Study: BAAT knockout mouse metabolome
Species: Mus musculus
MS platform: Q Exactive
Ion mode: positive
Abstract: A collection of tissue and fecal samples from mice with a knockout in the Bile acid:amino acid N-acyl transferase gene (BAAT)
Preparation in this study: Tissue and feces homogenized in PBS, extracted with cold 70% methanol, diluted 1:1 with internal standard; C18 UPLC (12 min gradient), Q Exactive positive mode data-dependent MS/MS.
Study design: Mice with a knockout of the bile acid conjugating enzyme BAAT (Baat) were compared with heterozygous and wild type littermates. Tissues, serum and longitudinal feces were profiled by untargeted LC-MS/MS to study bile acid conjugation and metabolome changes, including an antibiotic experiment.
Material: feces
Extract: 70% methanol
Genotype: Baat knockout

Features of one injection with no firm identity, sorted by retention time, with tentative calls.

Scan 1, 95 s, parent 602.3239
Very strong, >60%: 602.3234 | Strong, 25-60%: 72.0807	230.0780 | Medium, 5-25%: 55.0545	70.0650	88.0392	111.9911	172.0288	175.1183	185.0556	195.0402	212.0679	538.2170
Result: Fragments with one fitting formula: 88.0392 C3H6NO2+, 72.0807 C4H10N+, 70.0650 C4H8N+, 55.0545 C4H7+. Possible markers: 70.0650 (proline immonium). Formula: undetermined. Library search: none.

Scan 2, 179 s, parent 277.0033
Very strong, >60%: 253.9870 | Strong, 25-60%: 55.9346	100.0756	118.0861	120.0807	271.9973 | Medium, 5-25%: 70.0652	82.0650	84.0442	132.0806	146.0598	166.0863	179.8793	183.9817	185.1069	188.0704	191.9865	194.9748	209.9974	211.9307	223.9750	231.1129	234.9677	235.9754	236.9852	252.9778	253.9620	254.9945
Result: Likely iron adduct ion: FeC11H11NO4+. Estimated probability 0.75.

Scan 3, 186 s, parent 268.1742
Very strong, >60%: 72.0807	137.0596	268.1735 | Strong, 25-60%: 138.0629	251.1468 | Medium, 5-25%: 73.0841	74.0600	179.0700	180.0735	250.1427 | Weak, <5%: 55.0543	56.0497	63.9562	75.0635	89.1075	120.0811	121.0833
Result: [M+H]+ of C14H22N2O3; best candidate, uncertain: COc1cc(CCC(=O)NCCCCN)ccc1O. What was isolated is the M+1 isotope of that ion. Estimated probability 0.55.

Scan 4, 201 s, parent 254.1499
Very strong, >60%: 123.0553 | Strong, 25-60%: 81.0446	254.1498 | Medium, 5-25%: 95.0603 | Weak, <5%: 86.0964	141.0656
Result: Likely formula C12H19N3O3 ([M+H]+, ion C12H20N3O3+). This scan alone may not settle the call. Estimated probability 0.80.
Peak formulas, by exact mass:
81.0446 = C4H5N2+ loss of C8H15NO3
95.0603 = C5H7N2+ loss of C7H13NO3
123.0553 = C6H7N2O+ loss of C6H13NO2
254.1498 = C12H20N3O3+ precursor

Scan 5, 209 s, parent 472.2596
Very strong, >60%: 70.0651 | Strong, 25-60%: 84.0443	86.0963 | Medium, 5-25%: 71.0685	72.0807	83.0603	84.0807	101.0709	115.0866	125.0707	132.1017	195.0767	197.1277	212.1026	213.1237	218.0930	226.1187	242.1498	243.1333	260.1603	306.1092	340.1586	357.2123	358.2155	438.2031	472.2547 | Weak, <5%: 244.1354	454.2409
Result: Likely formula C20H34N6O7 ([M+H]+, ion C20H35N6O7+). What was isolated is the M+1 isotope of that ion. Estimated probability 0.84.

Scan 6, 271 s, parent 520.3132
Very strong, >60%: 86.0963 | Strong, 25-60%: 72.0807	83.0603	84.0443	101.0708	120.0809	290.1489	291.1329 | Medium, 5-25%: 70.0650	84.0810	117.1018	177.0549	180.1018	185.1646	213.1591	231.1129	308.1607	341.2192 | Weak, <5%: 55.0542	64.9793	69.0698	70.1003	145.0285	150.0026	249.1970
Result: Tentative composition C26H42N5O6+. This scan alone may not settle the call. Estimated probability 0.69.
Peak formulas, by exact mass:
69.0698 = C5H9+
70.0650 = C4H8N+
72.0807 = C4H10N+
83.0603 = C4H7N2+
84.0443 = C4H6NO+
84.0810 = C5H10N+
86.0963 = C5H12N+
101.0708 = C4H9N2O+
117.1018 = C5H13N2O+
120.0809 = C8H10N+
145.0285 = C9H5O2+
150.0026 = C3H4NO6+
177.0549 = C10H9O3+
180.1018 = C10H14NO2+
185.1646 = C10H21N2O+
213.1591 = C11H21N2O2+
231.1129 = C13H15N2O2+
290.1489 = C15H20N3O3+
291.1329 = C15H19N2O4+
308.1607 = C15H22N3O4+

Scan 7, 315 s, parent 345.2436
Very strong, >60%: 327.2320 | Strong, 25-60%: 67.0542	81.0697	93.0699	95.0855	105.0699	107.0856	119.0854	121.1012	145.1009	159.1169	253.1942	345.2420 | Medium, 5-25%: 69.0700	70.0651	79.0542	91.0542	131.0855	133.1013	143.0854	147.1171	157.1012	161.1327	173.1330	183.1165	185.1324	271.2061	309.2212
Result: Precursor loses H2O to 327.2320. Fragments with one fitting formula: 173.1330 C13H17+, 161.1327 C12H17+, 159.1169 C12H15+, 157.1012 C12H13+, 147.1171 C11H15+, 145.1009 C11H13+, 143.0854 C11H11+, 133.1013 C10H13+, 131.0855 C10H11+, 121.1012 C9H13+, 119.0854 C9H11+, 107.0856 C8H11+, 105.0699 C8H9+, 95.0855 C7H11+, 93.0699 C7H9+, 91.0542 C7H7+, 81.0697 C6H9+, 79.0542 C6H7+, 70.0651 C4H8N+, 69.0700 C5H9+, 67.0542 C5H7+. Possible markers: 91.0542 (benzyl or tropylium), 70.0651 (proline immonium). Formula: undetermined. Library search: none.

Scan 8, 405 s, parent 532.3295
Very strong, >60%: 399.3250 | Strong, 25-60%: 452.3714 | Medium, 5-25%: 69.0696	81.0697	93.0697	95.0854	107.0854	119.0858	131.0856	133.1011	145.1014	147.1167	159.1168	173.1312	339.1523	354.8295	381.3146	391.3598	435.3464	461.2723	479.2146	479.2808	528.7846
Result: Tentative composition C27H50NO7S+.

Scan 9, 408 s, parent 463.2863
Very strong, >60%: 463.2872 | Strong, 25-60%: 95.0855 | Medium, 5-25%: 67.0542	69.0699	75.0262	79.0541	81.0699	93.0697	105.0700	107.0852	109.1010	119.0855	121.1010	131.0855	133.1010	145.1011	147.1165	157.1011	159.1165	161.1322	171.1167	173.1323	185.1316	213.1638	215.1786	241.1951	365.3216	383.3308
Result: Fragments with one fitting formula: 173.1323 C13H17+, 171.1167 C13H15+, 161.1322 C12H17+, 159.1165 C12H15+, 157.1011 C12H13+, 147.1165 C11H15+, 145.1011 C11H13+, 133.1010 C10H13+, 131.0855 C10H11+, 121.1010 C9H13+, 119.0855 C9H11+, 109.1010 C8H13+, 107.0852 C8H11+, 105.0700 C8H9+, 95.0855 C7H11+, 93.0697 C7H9+, 81.0699 C6H9+, 79.0541 C6H7+, 69.0699 C5H9+, 67.0542 C5H7+. Tentative formulas, best first: C27H43O4S+, score 0.26. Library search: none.
